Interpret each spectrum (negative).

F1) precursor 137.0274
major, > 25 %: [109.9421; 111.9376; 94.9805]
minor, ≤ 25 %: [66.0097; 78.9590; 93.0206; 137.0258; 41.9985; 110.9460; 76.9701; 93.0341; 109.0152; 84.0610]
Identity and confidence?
Likely inorganic or metal-containing ion. The spectrum may be mixed. RT 4.9 min. Energy setting: 30.

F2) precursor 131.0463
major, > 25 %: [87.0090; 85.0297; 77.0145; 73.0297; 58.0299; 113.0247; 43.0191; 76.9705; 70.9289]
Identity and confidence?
Likely formula C4H8N2O3 ([M-H]-, ion C4H7N2O3-). The spectrum may be mixed. RT 4.9 min. Energy setting: 30.
Annotated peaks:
- m/z 87.0090 C3H3O3- loss of CH4N2
- m/z 77.0145 C4HN2- loss of 3 H2O
- m/z 73.0297 C3H5O2- loss of CH2N2O
- m/z 58.0299 C2H4NO- loss of C2H3NO2
- m/z 43.0191 C2H3O- loss of C2H4N2O2

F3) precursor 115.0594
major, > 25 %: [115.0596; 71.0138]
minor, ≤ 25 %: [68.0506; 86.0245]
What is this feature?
Likely formula C5H9NO2 ([M-H]-, ion C5H8NO2-). The selected precursor is its M+1 isotope peak. The spectrum may be mixed. RT 5.0 min. Energy setting: 30.

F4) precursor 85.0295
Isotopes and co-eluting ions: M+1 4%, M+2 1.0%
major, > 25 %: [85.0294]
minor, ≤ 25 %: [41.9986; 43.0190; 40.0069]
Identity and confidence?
Tentative composition C4H5O2-. RT 5.0 min. Energy setting: 30.

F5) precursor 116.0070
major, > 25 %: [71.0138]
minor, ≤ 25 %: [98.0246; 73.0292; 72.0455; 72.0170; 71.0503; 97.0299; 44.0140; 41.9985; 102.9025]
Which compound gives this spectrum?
Likely formula C4H4O4 ([M-H]-, ion C4H3O4-). The selected precursor is its M+1 isotope peak. The spectrum may be mixed. RT 5.0 min. Energy setting: 30.

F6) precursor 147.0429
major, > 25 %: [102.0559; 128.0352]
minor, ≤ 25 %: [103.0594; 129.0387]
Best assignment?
No formula scored well. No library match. The spectrum may be mixed. RT 5.0 min. Energy setting: 30.

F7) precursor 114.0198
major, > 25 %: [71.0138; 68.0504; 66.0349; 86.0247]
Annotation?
Likely formula C4H5NO3 ([M-H]-, ion C4H4NO3-). The spectrum may be mixed. RT 5.0 min. Energy setting: 30.
Annotated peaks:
- m/z 86.0247 C3H4NO2- loss of CO
- m/z 71.0138 C3H3O2- loss of HNCO
Chance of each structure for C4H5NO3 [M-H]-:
- N-Hydroxysuccinimide, O=C1CCC(=O)N1O, p=0.25
- 4-methyl-1,3-oxazolidine-2,5-dione, CC1NC(=O)OC1=O, p=0.08
- 4-oxoazetidine-2-carboxylic acid, O=C1CC(C(=O)O)N1, p=0.05
- 3-hydroxy-3-methylazetidine-2,4-dione, CC1(O)C(=O)NC1=O, p=0.03
- other, p=0.59

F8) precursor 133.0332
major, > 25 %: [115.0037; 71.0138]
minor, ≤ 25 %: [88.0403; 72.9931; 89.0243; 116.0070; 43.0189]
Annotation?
Tentative composition C4H6NO4-. The selected precursor is its M+1 isotope peak. The spectrum may be mixed. RT 5.0 min. Energy setting: 30.

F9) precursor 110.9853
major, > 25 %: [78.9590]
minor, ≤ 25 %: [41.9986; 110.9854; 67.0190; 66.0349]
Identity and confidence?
[M-H]- of CH5O4P, probably Methyl dihydrogen phosphate, COP(=O)(O)O. The spectrum may be mixed. RT 5.1 min. Energy setting: 30.
Annotated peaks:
- m/z 110.9854 CH4O4P- (precursor)
- m/z 78.9590 O3P- metaphosphate
Chance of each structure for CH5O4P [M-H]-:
- Methyl dihydrogen phosphate, COP(=O)(O)O, p=0.80
- other, p=0.20

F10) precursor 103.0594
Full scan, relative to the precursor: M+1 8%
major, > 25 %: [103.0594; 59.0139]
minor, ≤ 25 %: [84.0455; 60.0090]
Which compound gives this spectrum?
Likely formula C4H9NO2 ([M-H]-, ion C4H8NO2-). The selected precursor is its M+1 isotope peak. RT 5.1 min. Energy setting: 30.

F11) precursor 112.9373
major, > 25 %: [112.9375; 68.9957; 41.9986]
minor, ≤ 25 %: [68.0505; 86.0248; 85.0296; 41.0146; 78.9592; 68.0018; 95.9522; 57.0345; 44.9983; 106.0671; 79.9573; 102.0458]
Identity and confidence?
No formula scored well. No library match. The spectrum may be mixed. RT 5.1 min. Energy setting: 30.

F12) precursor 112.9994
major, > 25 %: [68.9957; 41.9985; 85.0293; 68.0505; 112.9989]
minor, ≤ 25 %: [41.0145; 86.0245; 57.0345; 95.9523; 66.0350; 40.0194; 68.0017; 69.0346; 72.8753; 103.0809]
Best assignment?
Likely formula C3H2N2O3 ([M-H]-, ion C3HN2O3-). The spectrum may be mixed. RT 5.1 min. Energy setting: 30.

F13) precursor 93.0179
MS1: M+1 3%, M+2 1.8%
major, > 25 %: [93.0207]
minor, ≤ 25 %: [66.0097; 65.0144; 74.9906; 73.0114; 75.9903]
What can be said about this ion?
Losses from the precursor: NH3 to 75.9903, HF to 73.0114. No formula scored well. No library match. RT 5.2 min. Energy setting: 30.

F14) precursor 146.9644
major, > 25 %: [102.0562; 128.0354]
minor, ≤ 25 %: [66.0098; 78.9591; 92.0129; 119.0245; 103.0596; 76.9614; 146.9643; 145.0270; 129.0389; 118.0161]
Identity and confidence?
No formula scored well. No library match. The spectrum may be mixed. RT 5.2 min. Energy setting: 30.

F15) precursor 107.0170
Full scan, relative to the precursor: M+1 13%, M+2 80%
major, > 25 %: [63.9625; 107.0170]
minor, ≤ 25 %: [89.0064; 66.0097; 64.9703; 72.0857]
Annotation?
Losses from the precursor: H2O to 89.0064, C3H6 to 64.9703. No formula scored well. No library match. RT 5.2 min. Energy setting: 30.

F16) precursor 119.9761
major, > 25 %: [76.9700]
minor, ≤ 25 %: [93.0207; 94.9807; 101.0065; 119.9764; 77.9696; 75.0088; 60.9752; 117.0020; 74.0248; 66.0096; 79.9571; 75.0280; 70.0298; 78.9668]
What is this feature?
Likely formula C2H3NO3S ([M-H]-, ion C2H2NO3S-). The spectrum may be mixed. RT 5.2 min. Energy setting: 30.
Annotated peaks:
- m/z 119.9764 C2H2NO3S- (precursor)
- m/z 76.9700 CHO2S- loss of HNCO
- m/z 60.9752 CHOS- loss of CHNO2
Chance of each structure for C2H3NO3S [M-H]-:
- 1,1-dioxothiazetidin-3-one, O=C1CS(=O)(=O)N1, p=0.18
- N-(oxomethylidene)methanesulfonamide, CS(=O)(=O)N=C=O, p=0.18
- other, p=0.64

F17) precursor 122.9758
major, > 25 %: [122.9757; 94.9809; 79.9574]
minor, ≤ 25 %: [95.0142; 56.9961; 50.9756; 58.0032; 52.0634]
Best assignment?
Losses from the precursor: CO to 94.9809. No formula scored well. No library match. The spectrum may be mixed. RT 5.2 min. Energy setting: 30.

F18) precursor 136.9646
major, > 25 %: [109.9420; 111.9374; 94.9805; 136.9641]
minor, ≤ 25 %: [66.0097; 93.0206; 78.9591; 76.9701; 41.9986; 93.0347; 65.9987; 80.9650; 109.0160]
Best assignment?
Likely inorganic or metal-containing ion. The spectrum may be mixed. RT 5.2 min. Energy setting: 30.

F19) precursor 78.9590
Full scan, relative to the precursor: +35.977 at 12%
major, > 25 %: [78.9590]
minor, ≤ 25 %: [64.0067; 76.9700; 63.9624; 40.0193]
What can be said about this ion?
Tentative composition O3P-. May be an in-source fragment. RT 5.2 min. Energy setting: 30.

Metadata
Acquired on: Thermo Orbitrap Exploris 120
Study design: Untargeted metabolomics of wild-type and CRISPR TIGAR-knockout HT-29 Cl.16E goblet-like colon cells grown in bicarbonate-free DMEM with dialyzed serum. The design compares knockout with wild type, three biological replicates each, to see effects on the pentose phosphate pathway.
Run type: pooled QC
Sample: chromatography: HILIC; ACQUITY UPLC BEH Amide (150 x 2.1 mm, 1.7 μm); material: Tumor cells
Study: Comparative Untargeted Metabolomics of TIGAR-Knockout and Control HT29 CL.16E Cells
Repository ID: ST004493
